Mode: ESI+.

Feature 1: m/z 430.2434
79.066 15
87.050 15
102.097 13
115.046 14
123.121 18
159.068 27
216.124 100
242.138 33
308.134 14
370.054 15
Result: Ion formula probably C21H36NO8+. RT 231 s.

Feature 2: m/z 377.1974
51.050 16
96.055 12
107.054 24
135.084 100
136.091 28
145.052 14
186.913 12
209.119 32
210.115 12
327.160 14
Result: Ion formula probably C21H29O6+. Some main peaks are unassigned, so the spectrum may be mixed. RT 281 s.

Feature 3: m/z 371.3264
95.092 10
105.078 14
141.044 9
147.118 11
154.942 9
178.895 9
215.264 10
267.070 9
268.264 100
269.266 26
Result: Ion formula probably C21H43N2O3+. Estimated probability 0.76. RT 367 s.
Peaks:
268.264 C17H34NO+ loss of C4H9NO2

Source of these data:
Organism: Mus musculus
MS platform: maXis
Sample: sex: female; extract: ethanol-water (9:1); genotype: specific pathogen free; method: extraction ethanol-water (9:1); C18 positive ESI; health: healthy
Study: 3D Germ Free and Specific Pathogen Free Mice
Tags: mouse
MassIVE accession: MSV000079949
